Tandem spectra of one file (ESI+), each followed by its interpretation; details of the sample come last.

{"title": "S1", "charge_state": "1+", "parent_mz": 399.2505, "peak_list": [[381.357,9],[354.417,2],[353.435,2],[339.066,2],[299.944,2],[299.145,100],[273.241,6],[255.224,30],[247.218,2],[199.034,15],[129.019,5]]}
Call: Best ion formula, uncertain: C18H40O7P+. This scan alone may not settle the call. Some main peaks are unassigned, so the spectrum may be mixed. RT 31.1 min.

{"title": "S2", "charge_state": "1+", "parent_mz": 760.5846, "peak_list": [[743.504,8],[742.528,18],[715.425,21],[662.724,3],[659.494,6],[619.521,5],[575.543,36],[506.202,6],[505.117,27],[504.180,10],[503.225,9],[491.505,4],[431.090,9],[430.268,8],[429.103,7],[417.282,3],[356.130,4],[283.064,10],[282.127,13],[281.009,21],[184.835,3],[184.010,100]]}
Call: Composition C42H83NO8P+; not identified further. RT 31.1 min.

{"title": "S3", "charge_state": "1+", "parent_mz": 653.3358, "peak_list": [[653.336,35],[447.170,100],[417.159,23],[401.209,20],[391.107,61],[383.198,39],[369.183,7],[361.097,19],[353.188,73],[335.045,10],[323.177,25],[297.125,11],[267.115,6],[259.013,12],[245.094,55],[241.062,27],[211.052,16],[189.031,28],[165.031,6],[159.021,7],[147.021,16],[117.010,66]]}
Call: Best ion formula, uncertain: C34H55O8P2+. RT 31.2 min.
Assigned peaks: m/z 147.021 C5H8O3P+; m/z 159.021 C6H8O3P+; m/z 165.031 C5H10O4P+; m/z 189.031 C7H10O4P+; m/z 211.052 C10H12O3P+; m/z 241.062 C11H14O4P+; m/z 245.094 C11H18O4P+; m/z 259.013 C6H13O7P2+; m/z 267.115 C14H20O3P+; m/z 297.125 C15H22O4P+; m/z 323.177 C18H28O3P+; m/z 335.045 C12H17O7P2+; m/z 353.188 C19H30O4P+; m/z 361.097 C15H23O6P2+; m/z 369.183 C19H30O5P+; m/z 383.198 C20H32O5P+; m/z 391.107 C16H25O7P2+; m/z 417.159 C19H31O6P2+; m/z 447.170 C20H33O7P2+; m/z 653.336 C34H55O8P2+ (precursor)

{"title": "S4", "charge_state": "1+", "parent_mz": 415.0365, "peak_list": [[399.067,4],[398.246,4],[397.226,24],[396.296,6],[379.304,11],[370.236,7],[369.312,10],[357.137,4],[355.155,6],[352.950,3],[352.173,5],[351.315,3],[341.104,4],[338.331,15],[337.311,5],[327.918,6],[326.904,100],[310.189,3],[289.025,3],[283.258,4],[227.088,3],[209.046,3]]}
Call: Reads as inorganic or metal-containing ion. This scan alone may not settle the call. RT 31.3 min.

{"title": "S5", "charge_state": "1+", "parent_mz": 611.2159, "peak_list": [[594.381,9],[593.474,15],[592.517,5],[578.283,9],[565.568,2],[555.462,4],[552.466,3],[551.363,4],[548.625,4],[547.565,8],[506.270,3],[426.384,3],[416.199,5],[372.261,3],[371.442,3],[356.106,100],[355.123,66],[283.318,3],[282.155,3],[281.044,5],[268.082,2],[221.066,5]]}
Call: Reads as siloxane background ion. This scan alone may not settle the call. RT 31.5 min.

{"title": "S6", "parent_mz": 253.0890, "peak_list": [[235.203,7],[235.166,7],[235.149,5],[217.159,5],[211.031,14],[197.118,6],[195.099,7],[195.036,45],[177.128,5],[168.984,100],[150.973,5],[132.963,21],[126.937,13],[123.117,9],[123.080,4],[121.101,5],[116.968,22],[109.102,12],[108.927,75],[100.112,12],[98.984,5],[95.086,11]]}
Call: Fragments with one fitting formula: 123.117 C9H15+, 109.102 C8H13+, 95.086 C7H11+. RT 31.6 min.

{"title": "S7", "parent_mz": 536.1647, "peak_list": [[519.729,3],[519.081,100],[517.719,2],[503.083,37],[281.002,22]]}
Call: Reads as siloxane background ion. This scan alone may not settle the call. RT 32.1 min.

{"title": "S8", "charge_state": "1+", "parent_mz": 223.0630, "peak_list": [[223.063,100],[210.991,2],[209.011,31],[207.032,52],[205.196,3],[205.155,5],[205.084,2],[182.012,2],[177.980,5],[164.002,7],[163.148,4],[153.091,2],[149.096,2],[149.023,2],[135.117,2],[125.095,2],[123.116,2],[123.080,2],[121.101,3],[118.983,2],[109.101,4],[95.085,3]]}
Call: Not annotated. RT 32.3 min.

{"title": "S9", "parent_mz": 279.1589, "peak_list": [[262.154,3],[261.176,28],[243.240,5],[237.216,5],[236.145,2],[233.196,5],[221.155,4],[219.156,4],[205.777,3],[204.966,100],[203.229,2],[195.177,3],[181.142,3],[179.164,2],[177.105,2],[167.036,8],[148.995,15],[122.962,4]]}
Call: Composition C16H23O4+; not identified further. This scan alone may not settle the call. Some main peaks are unassigned, so the spectrum may be mixed. RT 32.4 min.

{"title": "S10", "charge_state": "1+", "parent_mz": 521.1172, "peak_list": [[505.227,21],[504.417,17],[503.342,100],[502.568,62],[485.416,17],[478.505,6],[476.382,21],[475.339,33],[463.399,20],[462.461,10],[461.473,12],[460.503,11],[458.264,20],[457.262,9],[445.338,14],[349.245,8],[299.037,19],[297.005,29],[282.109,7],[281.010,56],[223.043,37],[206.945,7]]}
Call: Reads as siloxane background ion. This scan alone may not settle the call. RT 32.5 min.

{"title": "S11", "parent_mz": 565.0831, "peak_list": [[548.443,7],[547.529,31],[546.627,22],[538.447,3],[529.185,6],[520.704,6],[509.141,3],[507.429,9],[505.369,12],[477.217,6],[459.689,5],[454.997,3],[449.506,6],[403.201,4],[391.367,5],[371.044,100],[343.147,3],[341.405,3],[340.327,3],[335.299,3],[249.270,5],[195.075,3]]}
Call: Best ion formula, uncertain: C16H27N2O16P2+. This scan alone may not settle the call. RT 32.7 min.
Ranked candidates for C16H26N2O16P2 [M+H]+: dTDP-D-glucose, Cc1cn(C2CC(O)C(COP(=O)(O)OP(=O)(O)OC3OC(CO)C(O)C(O)C3O)O2)c(=O)[nH]c1=O, p=0.37; not listed, p=0.63

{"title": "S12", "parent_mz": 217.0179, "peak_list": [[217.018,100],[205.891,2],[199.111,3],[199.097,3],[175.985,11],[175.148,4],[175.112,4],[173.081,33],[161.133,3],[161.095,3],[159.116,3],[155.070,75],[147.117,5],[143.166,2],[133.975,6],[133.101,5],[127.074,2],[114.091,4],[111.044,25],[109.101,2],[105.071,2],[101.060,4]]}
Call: Fragments with one fitting formula: 111.044 C6H7O2+. RT 32.7 min.

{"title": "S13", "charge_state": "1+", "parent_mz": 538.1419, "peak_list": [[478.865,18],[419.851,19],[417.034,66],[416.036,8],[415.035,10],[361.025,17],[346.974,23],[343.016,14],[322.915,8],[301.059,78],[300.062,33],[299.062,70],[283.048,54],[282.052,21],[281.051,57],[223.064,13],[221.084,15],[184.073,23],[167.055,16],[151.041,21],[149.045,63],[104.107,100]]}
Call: Fragments with one fitting formula: 149.045 C5H9O5+, 104.107 C5H14NO+. RT 32.7 min.

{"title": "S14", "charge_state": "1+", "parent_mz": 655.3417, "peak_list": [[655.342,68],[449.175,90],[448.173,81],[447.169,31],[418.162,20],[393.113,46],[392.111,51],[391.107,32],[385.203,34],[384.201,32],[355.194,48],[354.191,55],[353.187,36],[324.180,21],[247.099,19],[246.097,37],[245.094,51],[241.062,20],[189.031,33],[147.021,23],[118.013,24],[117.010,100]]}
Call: No annotation. RT 32.9 min.

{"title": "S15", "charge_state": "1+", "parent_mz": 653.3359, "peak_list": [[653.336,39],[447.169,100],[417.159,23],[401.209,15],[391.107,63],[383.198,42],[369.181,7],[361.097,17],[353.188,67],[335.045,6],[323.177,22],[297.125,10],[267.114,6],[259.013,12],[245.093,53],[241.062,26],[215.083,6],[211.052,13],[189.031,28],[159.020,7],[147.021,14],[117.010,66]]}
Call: Best ion formula, uncertain: C34H55O8P2+. RT 33.2 min.
Assigned peaks: m/z 147.021 C5H8O3P+; m/z 159.020 C6H8O3P+; m/z 189.031 C7H10O4P+; m/z 211.052 C10H12O3P+; m/z 215.083 C10H16O3P+; m/z 241.062 C11H14O4P+; m/z 245.093 C11H18O4P+; m/z 259.013 C6H13O7P2+; m/z 267.114 C14H20O3P+; m/z 297.125 C15H22O4P+; m/z 323.177 C18H28O3P+; m/z 335.045 C12H17O7P2+; m/z 353.188 C19H30O4P+; m/z 361.097 C15H23O6P2+; m/z 369.181 C19H30O5P+; m/z 383.198 C20H32O5P+; m/z 391.107 C16H25O7P2+; m/z 417.159 C19H31O6P2+; m/z 447.169 C20H33O7P2+; m/z 653.336 C34H55O8P2+ (precursor)

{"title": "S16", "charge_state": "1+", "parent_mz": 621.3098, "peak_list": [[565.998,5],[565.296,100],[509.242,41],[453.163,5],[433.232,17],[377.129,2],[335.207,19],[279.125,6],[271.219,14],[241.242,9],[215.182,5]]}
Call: Composition C33H51O7P2+; not identified further. This scan alone may not settle the call. RT 33.3 min.

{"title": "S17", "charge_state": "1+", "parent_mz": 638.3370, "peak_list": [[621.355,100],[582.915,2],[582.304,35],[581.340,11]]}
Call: Best ion formula, uncertain: C33H54NO7P2+. Another ion of the same compound would help confirm this. Some main peaks are unassigned, so the spectrum may be mixed. RT 33.4 min.

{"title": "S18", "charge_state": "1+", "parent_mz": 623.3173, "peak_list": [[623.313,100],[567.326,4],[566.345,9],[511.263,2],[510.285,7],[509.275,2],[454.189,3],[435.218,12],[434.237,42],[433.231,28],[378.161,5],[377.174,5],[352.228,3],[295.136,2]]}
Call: Best ion formula, uncertain: C33H51O7P2+. The selected precursor is its M+2 isotope peak. RT 33.4 min.

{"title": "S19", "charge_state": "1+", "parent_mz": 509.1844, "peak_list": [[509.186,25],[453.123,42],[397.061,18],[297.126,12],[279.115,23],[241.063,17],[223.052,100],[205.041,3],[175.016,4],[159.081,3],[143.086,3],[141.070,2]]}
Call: Reads as metal adduct ion. RT 33.6 min.

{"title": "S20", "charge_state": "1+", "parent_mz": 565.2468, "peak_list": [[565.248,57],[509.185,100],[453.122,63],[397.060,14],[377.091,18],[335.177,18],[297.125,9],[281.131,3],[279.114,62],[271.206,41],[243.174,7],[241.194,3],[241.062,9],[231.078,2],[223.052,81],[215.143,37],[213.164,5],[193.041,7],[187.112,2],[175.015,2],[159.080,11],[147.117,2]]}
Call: Best ion formula, uncertain: C29H43O7P2+. RT 33.6 min.
Assigned peaks: m/z 159.080 C11H11O+; m/z 213.164 C16H21+; m/z 215.143 C15H19O+; m/z 223.052 C11H12O3P+; m/z 241.062 C11H14O4P+; m/z 243.174 C17H23O+; m/z 271.206 C19H27O+; m/z 279.114 C15H20O3P+; m/z 297.125 C15H22O4P+; m/z 335.177 C19H28O3P+; m/z 377.091 C15H23O7P2+ (loss of C14H20); m/z 397.060 C17H19O7P2+ (loss of C12H24); m/z 453.122 C21H27O7P2+ (loss of C8H16); m/z 509.185 C25H35O7P2+ (loss of C4H8); m/z 565.248 C29H43O7P2+ (precursor)

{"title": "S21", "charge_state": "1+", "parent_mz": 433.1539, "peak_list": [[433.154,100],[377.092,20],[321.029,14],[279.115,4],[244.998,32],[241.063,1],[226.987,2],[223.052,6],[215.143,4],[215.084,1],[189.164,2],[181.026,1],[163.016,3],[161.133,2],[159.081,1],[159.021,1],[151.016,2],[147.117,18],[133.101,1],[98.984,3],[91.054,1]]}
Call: Mass differences fit C4H8 to 377.092. Fragments with one fitting formula: 161.133 C12H17+, 147.117 C11H15+. Candidate ion formulas, none certain: C19H31O7P2+ (score 0.10, explains 100%). RT 33.7 min.

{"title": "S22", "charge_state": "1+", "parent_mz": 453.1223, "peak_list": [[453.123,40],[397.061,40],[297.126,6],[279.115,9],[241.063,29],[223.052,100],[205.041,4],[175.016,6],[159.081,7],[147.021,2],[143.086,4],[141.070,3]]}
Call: Mass differences fit C4H8 to 397.061. Candidate ion formulas, none certain: C21H27O7P2+ (score 0.31, explains 100%). RT 33.9 min.

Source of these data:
Organism or sample type: Mus musculus
Mass spectrometer: LTQ Orbitrap Velos Pro
Preparation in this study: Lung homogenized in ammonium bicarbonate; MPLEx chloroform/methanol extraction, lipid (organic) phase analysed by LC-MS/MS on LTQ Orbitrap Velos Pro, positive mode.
Time: 1 days
Material: lung
Treatment: mock inoculation (PBS)
Method: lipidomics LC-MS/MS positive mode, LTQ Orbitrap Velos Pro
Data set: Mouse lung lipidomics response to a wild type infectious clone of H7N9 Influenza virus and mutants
